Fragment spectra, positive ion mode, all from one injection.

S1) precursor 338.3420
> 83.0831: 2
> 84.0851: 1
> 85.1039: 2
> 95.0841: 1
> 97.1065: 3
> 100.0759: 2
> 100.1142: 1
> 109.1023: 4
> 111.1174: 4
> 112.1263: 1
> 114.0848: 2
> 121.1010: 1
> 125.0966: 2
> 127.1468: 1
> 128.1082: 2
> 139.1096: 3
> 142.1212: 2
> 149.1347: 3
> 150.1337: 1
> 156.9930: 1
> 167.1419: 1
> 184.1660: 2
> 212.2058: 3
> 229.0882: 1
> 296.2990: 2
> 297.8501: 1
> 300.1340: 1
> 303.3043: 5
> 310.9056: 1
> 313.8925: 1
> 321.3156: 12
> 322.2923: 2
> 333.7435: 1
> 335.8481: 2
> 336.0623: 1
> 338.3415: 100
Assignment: Likely the lipid FA 22:1 amide (C22H43NO, [M+H]+). RT = 681 s

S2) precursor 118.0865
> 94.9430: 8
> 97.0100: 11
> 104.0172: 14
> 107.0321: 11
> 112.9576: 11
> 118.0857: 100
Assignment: Ion formula C5H12NO2+; adduct and structure open. RT = 671 s

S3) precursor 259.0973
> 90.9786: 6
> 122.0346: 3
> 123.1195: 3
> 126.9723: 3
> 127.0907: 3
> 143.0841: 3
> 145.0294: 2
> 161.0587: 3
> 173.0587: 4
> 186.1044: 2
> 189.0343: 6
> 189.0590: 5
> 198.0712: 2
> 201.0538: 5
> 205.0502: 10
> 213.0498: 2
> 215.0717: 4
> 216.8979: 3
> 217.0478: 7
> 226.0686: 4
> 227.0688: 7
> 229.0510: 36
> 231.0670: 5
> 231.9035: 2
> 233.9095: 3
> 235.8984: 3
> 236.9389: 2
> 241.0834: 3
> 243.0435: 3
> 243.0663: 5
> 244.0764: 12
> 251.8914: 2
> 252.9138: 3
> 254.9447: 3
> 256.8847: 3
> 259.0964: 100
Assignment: Ion formula C15H15O4+; adduct and structure open. RT = 682 s

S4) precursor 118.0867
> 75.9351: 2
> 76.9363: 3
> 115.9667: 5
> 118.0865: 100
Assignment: Ion formula C5H12NO2+; adduct and structure open. A better scan would help confirm this. RT = 675 s

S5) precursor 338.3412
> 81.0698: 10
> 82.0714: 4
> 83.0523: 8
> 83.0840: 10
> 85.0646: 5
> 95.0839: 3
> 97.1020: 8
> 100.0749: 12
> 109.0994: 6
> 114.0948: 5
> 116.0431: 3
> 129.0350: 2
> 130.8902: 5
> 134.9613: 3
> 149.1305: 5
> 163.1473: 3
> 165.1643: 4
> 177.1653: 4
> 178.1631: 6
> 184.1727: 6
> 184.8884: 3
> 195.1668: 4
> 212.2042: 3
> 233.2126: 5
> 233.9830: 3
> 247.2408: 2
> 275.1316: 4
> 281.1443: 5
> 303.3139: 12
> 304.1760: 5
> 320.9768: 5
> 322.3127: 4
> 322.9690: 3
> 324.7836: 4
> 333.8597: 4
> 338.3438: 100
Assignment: Ion formula C22H44NO+; adduct and structure open. A better scan would help confirm this. RT = 680 s

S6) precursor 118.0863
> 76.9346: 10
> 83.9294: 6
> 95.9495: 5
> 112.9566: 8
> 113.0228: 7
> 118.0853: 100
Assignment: Ion formula C5H12NO2+; adduct and structure open. RT = 677 s

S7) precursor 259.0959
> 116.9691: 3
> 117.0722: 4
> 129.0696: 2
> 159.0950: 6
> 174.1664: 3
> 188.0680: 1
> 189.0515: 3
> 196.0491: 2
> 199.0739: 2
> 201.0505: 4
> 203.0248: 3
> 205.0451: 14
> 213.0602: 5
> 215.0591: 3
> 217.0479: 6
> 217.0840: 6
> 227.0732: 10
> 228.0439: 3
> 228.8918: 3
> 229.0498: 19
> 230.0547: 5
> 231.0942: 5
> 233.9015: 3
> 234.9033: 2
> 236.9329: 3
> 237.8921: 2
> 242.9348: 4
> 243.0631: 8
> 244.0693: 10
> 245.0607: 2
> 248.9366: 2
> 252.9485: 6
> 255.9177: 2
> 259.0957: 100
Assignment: Ion formula C15H15O4+; adduct and structure open. A better scan would help confirm this. RT = 681 s

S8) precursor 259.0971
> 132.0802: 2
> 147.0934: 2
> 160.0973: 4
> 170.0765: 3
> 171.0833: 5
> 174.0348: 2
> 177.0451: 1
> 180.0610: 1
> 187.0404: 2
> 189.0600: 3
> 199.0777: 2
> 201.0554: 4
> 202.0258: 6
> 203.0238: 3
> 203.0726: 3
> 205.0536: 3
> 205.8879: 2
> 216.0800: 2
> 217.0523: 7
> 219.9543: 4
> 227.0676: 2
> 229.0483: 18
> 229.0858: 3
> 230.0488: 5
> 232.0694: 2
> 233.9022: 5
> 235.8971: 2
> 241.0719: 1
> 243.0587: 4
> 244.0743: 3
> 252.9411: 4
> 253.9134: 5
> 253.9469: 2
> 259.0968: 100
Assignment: Ion formula probably C15H15O4+. RT = 674 s

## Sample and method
Source: Citrus sinensis
MS platform: maXis 4G
Preparation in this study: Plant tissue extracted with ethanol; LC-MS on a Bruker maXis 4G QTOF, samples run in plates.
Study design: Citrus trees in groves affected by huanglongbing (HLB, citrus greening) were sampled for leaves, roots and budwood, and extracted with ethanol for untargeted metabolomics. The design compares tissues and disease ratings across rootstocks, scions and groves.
Hlb disease rating: 5
Strain: Valencia
Genotype: rootstock: Swingle
Material: Leaf
Project: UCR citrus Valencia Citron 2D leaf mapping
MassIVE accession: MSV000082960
